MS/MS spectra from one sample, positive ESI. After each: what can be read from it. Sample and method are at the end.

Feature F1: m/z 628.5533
**++++ (over 50%)** 310.2746 [C19H36NO2+]
**+++ (20 to 50%)** 292.2642 [C19H34NO+], 592.5307 [C37H70NO4+ (2 H2O lost)], 610.5414 [C37H72NO5+ (H2O lost)]
**++ (5 to 20%)** 81.0701 [C6H9+], 83.0858 [C6H11+], 84.0445 [C4H6NO+], 95.0858 [C7H11+], 102.0553 [C4H8NO2+], 110.0604 [C6H8NO+], 112.0757 [C6H10NO+], 114.0551 [C5H8NO2+], 132.0654 [C5H10NO3+], 300.2909 [C18H38NO2+], 328.2861 [C19H38NO3+]
**+ (up to 5%)** 93.0701 [C7H9+], 97.1013 [C7H13+], 109.1012 [C8H13+]
Interpretation: Tentatively the lipid Cer 37:1;O5 (C37H73NO6, [M+H]+). Retention time: 10.4 min.

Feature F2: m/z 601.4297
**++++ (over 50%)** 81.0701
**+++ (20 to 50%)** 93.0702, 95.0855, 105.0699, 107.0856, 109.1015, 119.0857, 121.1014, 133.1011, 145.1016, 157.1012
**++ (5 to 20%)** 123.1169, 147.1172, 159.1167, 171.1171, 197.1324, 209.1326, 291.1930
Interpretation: Low-mass fragments fit 171.1171 C13H15+, 159.1167 C12H15+, 157.1012 C12H13+, 147.1172 C11H15+, 145.1016 C11H13+, 133.1011 C10H13+, 123.1169 C9H15+, 121.1014 C9H13+, 119.0857 C9H11+, 109.1015 C8H13+, 107.0856 C8H11+, 105.0699 C8H9+, 95.0855 C7H11+, 93.0702 C7H9+, 81.0701 C6H9+. Formula candidates: C33H61O9+ (96% of fragment height). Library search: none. Retention time: 10.0 min.

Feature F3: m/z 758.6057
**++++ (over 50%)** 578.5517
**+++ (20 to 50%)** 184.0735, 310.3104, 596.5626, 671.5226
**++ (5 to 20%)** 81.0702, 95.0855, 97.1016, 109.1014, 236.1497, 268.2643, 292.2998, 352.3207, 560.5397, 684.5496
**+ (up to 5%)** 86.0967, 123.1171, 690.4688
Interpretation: Formula candidates: C43H85NO7P+ (97% of fragment height). Top candidate: [M+H]+ of C43H84NO7P. Assuming C43H85NO7P+: fragment formulas: 596.5626 C37H74NO4+, 578.5517 C37H72NO3+, 560.5397 C37H70NO2+, 352.3207 C22H42NO2+, 310.3104 C20H40NO+, 292.2998 C20H38N+, 268.2643 C17H34NO+, 184.0735 C5H15NO4P+, 123.1171 C9H15+, 109.1014 C8H13+, 97.1016 C7H13+, 95.0855 C7H11+, 81.0702 C6H9+. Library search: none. Retention time: 10.0 min.

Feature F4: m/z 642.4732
**++++ (over 50%)** 642.4747 [C34H69NNaO6S+ precursor]
**+++ (20 to 50%)** 308.2563 [C17H35NNaO2+], 356.2237 [C17H35NNaO3S+], 374.2347, 624.4644 [C34H67NNaO5S+ (H2O lost)]
**++ (5 to 20%)** 82.0265 [C2H5NNaO+], 104.9622 [H2NaO3S+], 145.9882 [C2H5NNaO3S+], 290.2466 [C17H33NNaO+], 339.1971, 398.2361 [C19H37NNaO4S+], 544.5089 [C34H67NNaO2+ (H2O4S lost)], 606.4558
**+ (up to 5%)** 115.0868, 300.8932, 400.2526, 435.7115, 526.5026
Interpretation: [M+Na]+ of C34H69NO6S; a weak lead is Sulfobacin A, CC(C)CCCCCCCCCCCC(O)CC(=O)NC(CS(=O)(=O)O)C(O)CCCCCCCCCCCC(C)C or something close to it. Retention time: 9.3 min.
Structure candidates for C34H69NO6S [M+Na]+, most likely first: Sulfobacin A, CC(C)CCCCCCCCCCCC(O)CC(=O)NC(CS(=O)(=O)O)C(O)CCCCCCCCCCCC(C)C: 0.53 | other: 0.47

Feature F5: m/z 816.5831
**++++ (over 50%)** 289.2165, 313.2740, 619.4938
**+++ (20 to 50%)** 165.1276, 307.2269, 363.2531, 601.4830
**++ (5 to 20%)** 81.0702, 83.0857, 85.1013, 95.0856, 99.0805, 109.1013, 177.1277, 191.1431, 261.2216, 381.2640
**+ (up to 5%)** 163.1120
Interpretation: Low-mass fragments fit 109.1013 C8H13+, 95.0856 C7H11+, 85.1013 C6H13+, 83.0857 C6H11+, 81.0702 C6H9+. No confident formula. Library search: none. Retention time: 9.1 min.

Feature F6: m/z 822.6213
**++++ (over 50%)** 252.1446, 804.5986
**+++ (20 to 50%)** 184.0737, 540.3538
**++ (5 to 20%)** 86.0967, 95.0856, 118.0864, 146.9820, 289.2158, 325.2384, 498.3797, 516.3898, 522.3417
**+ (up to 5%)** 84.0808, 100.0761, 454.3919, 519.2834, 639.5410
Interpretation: Low-mass fragments fit 118.0864 C5H12NO2+, 95.0856 C7H11+, 86.0967 C5H12N+. No confident formula. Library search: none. Retention time: 9.2 min.

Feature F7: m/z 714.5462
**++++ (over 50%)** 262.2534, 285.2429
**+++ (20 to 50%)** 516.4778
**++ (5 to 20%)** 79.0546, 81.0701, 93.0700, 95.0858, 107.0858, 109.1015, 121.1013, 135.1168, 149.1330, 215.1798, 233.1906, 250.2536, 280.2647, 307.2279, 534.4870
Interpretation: Low-mass fragments fit 149.1330 C11H17+, 135.1168 C10H15+, 121.1013 C9H13+, 109.1015 C8H13+, 107.0858 C8H11+, 95.0858 C7H11+, 93.0700 C7H9+, 81.0701 C6H9+, 79.0546 C6H7+. Formula candidates: C47H72NO4+ (100% of fragment height); C40H77NO7P+ (100% of fragment height). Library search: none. Retention time: 9.4 min.

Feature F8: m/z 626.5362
**++++ (over 50%)** 296.2588 [C18H34NO2+]
**+++ (20 to 50%)** 278.2482 [C18H32NO+], 590.5142 [C37H68NO4+ (2 H2O lost)], 608.5261 [C37H70NO5+ (H2O lost)]
**++ (5 to 20%)** 81.0703 [C6H9+], 83.0857 [C6H11+], 84.0446 [C4H6NO+], 93.0702 [C7H9+], 95.0856 [C7H11+], 98.0603 [C5H8NO+], 102.0554 [C4H8NO2+], 109.1014 [C8H13+], 110.0601 [C6H8NO+], 112.0758 [C6H10NO+], 114.0552 [C5H8NO2+], 279.2312 [C18H31O2+], 314.2697 [C18H36NO3+]
**+ (up to 5%)** 132.0657 [C5H10NO3+]
Interpretation: Tentatively the lipid Cer 37:2;O5 (C37H71NO6, [M+H]+). Retention time: 9.9 min.

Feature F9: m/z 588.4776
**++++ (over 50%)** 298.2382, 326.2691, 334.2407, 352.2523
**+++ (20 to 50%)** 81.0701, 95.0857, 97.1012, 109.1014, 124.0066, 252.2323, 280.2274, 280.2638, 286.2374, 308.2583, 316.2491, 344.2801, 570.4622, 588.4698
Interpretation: Low-mass fragments fit 109.1014 C8H13+, 97.1012 C7H13+, 95.0857 C7H11+, 81.0701 C6H9+. Formula candidates: C32H66N3O4S+ (92% of fragment height). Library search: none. Retention time: 9.6 min.

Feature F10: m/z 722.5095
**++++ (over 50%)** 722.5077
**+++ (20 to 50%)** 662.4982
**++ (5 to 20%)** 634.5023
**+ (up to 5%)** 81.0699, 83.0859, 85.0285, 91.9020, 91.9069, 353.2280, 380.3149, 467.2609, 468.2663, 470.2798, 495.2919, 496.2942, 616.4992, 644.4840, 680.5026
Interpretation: Low-mass fragments fit 85.0285 C4H5O2+, 83.0859 C6H11+. Formula candidates: C41H73NO7P+ (81% of fragment height). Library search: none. Retention time: 9.8 min.

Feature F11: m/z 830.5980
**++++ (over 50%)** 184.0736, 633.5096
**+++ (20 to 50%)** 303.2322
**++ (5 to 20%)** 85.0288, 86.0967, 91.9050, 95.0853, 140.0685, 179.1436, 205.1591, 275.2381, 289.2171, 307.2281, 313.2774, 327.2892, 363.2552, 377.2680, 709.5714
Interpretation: Low-mass fragments fit 95.0853 C7H11+, 86.0967 C5H12N+, 85.0288 C4H5O2+. No confident formula. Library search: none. Retention time: 9.5 min.

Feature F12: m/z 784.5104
**++++ (over 50%)** 184.0736, 285.2427 [C17H33O3+], 313.2740 [C19H37O3+], 523.4722
**+++ (20 to 50%)** 95.0856 [C7H11+]
**++ (5 to 20%)** 81.0701 [C6H9+], 83.0858 [C6H11+], 85.1014 [C6H13+], 86.0967 [C5H12N+], 97.1013 [C7H13+], 109.1013 [C8H13+], 123.1167 [C9H15+], 211.2057 [C14H27O+], 239.2377 [C16H31O+], 511.2579, 539.2902, 576.5347, 697.5358
Interpretation: Best ion formula, uncertain: C40H76NNaO10P+. Another ion of the same compound would help confirm this. Retention time: 9.9 min.

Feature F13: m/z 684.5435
**++++ (over 50%)** 294.2430 [C18H32NO2+]
**+++ (20 to 50%)** 81.0701 [C6H9+], 276.2318 [C18H30NO+], 282.2796 [C18H36NO+], 312.2543 [C18H34NO3+], 606.5095 [C37H68NO5+ (C2H6O3 lost)], 624.5222 [C37H70NO6+ (C2H4O2 lost)], 648.5180 [C39H70NO6+ (2 H2O lost)], 666.5319 [C39H72NO7+ (H2O lost)], 666.6406
**++ (5 to 20%)** 95.0857 [C7H11+], 100.0394 [C4H6NO2+], 109.1015 [C8H13+], 133.1015 [C10H13+], 248.2381 [C17H30N+], 294.2731, 424.3073 [C24H42NO5+], 588.4996 [C37H66NO4+ (C2H8O4 lost)]
Interpretation: Likely formula C39H73NO8 ([M+H]+, ion C39H74NO8+). Retention time: 9.9 min.

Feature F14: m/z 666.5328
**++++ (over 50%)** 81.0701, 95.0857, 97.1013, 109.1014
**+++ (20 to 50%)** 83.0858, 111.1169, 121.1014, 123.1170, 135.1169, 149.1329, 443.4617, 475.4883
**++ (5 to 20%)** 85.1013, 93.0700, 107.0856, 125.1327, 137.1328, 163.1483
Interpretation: Formula candidates: C39H72NO7+ (97% of fragment height). Assuming C39H72NO7+: peaks explained: 475.4883 C33H63O+, 443.4617 C32H59+, 163.1483 C12H19+, 149.1329 C11H17+, 137.1328 C10H17+, 135.1169 C10H15+, 125.1327 C9H17+, 123.1170 C9H15+, 121.1014 C9H13+, 111.1169 C8H15+, 109.1014 C8H13+, 107.0856 C8H11+, 97.1013 C7H13+, 95.0857 C7H11+, 93.0700 C7H9+, 85.1013 C6H13+, 83.0858 C6H11+, 81.0701 C6H9+. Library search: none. Retention time: 9.2 min.

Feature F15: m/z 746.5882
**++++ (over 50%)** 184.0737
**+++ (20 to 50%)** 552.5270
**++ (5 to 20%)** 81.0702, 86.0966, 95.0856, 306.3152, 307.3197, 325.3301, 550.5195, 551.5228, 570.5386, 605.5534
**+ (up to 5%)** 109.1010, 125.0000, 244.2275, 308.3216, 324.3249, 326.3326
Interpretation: Low-mass fragments fit 95.0856 C7H11+, 86.0966 C5H12N+, 81.0702 C6H9+. No confident formula. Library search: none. Retention time: 9.5 min.

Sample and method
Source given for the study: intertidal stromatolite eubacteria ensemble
Acquired on: Q Exactive
Preparation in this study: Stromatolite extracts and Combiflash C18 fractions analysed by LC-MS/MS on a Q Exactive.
Sample: setting: intertidal pool; material: stromatolite; flag: 3
Dataset: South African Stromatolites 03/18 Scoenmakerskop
